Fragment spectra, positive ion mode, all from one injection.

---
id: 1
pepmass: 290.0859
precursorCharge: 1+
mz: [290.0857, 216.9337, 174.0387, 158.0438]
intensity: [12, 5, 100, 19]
label: ["precursor", null, "C5H5N5NaO+", "C5H5N5Na+"]
Annotation: Ion C10H13N5NaO4+, likely [M+Na]+ of C10H13N5O4; structure open. RT = 57 s.
Possible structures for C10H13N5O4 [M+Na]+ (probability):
2'-Deoxyguanosine, N=c1nc(O)c2ncn(C3CC(O)C(CO)O3)c2[nH]1: 0.41
Nc1nc(=O)c2ncn(C3OC(CO)CC3O)c2[nH]1: 0.06
other: 0.53

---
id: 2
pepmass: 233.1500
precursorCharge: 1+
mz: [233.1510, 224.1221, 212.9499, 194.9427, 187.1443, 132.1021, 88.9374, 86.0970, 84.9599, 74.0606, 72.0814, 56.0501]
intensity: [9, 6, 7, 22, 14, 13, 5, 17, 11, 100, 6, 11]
label: ["precursor", null, null, null, "C9H19N2O2+ loss of CH2O2", "C6H14NO2+", null, "C5H12N+", null, "C3H8NO+", "C4H10N+", "C3H6N+"]
Annotation: Ion C10H21N2O4+, likely [M+H]+ of C10H20N2O4; structure open. RT = 21 s.
Possible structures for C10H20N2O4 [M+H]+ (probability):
Threonylleucine, CC(C)CC(NC(=O)C(N)C(C)O)C(=O)O: 0.30
Thr-Ile, CCC(C)C(NC(=O)C(N)C(C)O)C(=O)O: 0.10
other: 0.60

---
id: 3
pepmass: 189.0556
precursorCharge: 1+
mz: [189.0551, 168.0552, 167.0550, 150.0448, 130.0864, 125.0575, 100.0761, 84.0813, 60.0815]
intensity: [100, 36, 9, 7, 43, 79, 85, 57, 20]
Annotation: Low-mass fragments fit 100.0761 C5H10NO+, 84.0813 C5H10N+. Possible markers: 84.0813 (lysine or pipecolate immonium). Formula: undetermined. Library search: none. RT = 71 s

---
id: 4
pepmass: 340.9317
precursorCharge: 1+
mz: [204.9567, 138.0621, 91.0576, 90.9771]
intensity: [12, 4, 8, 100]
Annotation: Likely inorganic or metal-containing ion. RT = 51 s

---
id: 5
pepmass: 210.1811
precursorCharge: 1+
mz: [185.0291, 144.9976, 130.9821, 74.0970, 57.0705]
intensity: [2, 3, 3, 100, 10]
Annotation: Low-mass fragments fit 74.0970 C4H12N+. Formula: undetermined. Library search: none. RT = 69 s

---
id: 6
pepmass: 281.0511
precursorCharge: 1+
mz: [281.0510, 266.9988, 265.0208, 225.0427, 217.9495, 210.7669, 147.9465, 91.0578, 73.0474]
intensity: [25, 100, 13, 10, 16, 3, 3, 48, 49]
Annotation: Likely siloxane background ion. RT = 68 s

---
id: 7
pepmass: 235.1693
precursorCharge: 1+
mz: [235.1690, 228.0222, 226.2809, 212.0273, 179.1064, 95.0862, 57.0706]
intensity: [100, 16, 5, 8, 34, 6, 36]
label: ["precursor", null, null, null, "C11H15O2+ loss of C4H8", "C7H11+", "C4H9+"]
Annotation: [M+H]+ of C15H22O2; a weak lead is 3,5-Ditert-butyl-4-hydroxybenzaldehyde, CC(C)(C)c1cc(C=O)cc(C(C)(C)C)c1O or something close to it. RT = 7 s.
Possible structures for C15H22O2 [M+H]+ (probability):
3,5-Ditert-butyl-4-hydroxybenzaldehyde, CC(C)(C)c1cc(C=O)cc(C(C)(C)C)c1O: 0.42
3,5-Di-tert-butylsalicylaldehyde, CC(C)(C)c1cc(C=O)c(O)c(C(C)(C)C)c1: 0.06
other: 0.52

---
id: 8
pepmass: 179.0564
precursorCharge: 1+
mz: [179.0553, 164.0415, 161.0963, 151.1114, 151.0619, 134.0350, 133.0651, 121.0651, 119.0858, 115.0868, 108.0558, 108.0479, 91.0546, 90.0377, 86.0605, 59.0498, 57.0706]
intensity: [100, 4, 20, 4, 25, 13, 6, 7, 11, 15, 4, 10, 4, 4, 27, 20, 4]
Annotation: Mass differences fit CO to 151.0619, CH3NO to 134.0350. Low-mass fragments fit 151.0619 C6H7N4O+, 121.0651 C8H9O+, 115.0868 C5H11N2O+, 108.0558 C5H6N3+, 59.0498 C3H7O+. Formula: undetermined. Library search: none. RT = 86 s

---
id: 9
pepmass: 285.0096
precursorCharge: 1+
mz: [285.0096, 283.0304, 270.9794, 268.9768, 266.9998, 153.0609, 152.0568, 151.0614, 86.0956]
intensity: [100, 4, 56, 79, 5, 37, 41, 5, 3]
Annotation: Likely inorganic or metal-containing ion. A better scan would help confirm this. RT = 71 s

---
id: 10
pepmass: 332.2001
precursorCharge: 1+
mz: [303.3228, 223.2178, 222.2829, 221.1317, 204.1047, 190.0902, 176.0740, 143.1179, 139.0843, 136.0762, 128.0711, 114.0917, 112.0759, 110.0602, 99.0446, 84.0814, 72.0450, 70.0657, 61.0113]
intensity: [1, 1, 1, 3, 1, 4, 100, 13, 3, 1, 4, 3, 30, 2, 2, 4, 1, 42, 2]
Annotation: Candidate ion formulas, none certain: C15H30N3O3S+ (86% of fragment height). If right, neutral C15H29N3O3S, [M+H]+. If C15H30N3O3S+: fragment formulas: 176.0740 C7H14NO2S+, 143.1179 C7H15N2O+, 112.0759 C6H10NO+, 84.0814 C5H10N+, 70.0657 C4H8N+. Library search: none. RT = 77 s

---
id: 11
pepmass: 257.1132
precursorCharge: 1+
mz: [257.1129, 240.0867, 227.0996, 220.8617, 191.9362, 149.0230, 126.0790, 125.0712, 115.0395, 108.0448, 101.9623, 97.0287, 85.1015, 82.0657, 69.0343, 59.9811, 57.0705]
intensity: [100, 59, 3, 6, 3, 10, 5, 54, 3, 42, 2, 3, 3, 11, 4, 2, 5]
label: ["precursor", "C11H14NO5+ loss of NH3", null, null, null, "C8H5O3+", null, "C6H9N2O+", "C5H7O3+", "C6H6NO+", null, "C5H5O2+", "C6H13+", "C5H8N+", "C4H5O+", null, "C4H9+"]
Annotation: Tentatively 1-(beta-Ribofuranosyl)-1,4-dihydronicotinamide, NC(=O)C1=CN(C2OC(CO)C(O)C2O)C=CC1 (C11H16N2O5, [M+H]+). RT = 72 s.
Possible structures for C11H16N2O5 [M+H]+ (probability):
1-(beta-Ribofuranosyl)-1,4-dihydronicotinamide, NC(=O)C1=CN(C2OC(CO)C(O)C2O)C=CC1: 0.58
NC(=O)C1=CN(C2(O)COC(CO)C2O)C=CC1: 0.03
other: 0.39

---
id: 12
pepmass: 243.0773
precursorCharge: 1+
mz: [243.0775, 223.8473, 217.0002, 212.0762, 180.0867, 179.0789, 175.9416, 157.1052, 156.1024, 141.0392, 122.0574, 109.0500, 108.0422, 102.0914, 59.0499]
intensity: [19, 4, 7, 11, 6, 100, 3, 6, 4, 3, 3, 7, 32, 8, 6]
label: ["precursor", null, null, null, null, "C7H12N2NaO2+ loss of CH4OS", null, null, "C8H14NO2+ loss of H2NNaOS", null, null, null, "C4H7NNaO+", "C5H12NO+", "C3H7O+"]
Annotation: Tentative composition C8H16N2NaO3S+. RT = 59 s

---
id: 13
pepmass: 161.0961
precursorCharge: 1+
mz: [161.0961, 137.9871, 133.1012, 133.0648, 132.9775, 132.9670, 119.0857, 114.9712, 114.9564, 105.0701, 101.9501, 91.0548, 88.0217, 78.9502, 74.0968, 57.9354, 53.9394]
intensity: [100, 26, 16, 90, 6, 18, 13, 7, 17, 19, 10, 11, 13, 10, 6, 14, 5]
label: ["precursor", null, "C10H13+ loss of CO", "C9H9O+ loss of C2H4", null, null, "C9H11+ loss of C2H2O", null, null, "C8H9+ loss of C3H4O", null, "C7H7+ loss of C4H6O", null, null, null, null, null]
Annotation: Tentative composition C11H13O+. The call may need more than this one scan. RT = 77 s

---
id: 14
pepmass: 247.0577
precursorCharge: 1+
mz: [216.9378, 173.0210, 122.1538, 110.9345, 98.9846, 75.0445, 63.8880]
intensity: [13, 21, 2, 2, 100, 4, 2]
label: [null, "C3H10O6P+ loss of C3H6O2", null, null, "H4O4P+", "C3H7O2+", null]
Annotation: [M+H]+ of C6H15O8P, probably glycero-3-phospho-(1'-glycerol), O=P(O)(OCC(O)CO)OCC(O)CO. RT = 65 s.
Possible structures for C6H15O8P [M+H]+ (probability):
glycero-3-phospho-(1'-glycerol), O=P(O)(OCC(O)CO)OCC(O)CO: 0.71
O=P(O)(OCC(O)CO)OC(CO)CO: 0.04
other: 0.25

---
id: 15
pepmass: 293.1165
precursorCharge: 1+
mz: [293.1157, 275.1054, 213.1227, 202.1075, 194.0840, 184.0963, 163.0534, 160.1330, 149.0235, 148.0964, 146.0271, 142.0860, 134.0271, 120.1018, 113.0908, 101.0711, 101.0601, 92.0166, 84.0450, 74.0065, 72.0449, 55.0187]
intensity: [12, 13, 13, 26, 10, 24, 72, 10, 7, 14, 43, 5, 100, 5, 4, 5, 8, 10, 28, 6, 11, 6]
label: ["precursor", null, null, "C9H16NO4+ loss of C2H5NOS", "C7H16NO3S+ loss of C4H5NO2", null, "C5H11N2O2S+", "C8H18NO2+", "C8H5O3+", "C6H14NO3+", "C5H8NO2S+", "C7H12NO2+", "C4H8NO2S+", "C5H14NO2+", null, "C4H9N2O+", "C5H9O2+", "C2H6NOS+", "C4H6NO+", "C2H4NS+", "C3H6NO+", "C3H3O+"]
Annotation: Ion C11H21N2O5S+, likely [M+H]+ of C11H20N2O5S; structure open. Class: Carboxylic acids and derivatives. RT = 80 s

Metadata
Source: Synechocystis sp. PCC 6803 substr. GT-T
Instrument: Q Exactive HF
Study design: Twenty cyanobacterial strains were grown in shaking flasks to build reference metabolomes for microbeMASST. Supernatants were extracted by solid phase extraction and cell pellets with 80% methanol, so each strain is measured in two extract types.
Setting: shaking flask culture
Extract: solid phase extraction
Material: culture supernatant
Data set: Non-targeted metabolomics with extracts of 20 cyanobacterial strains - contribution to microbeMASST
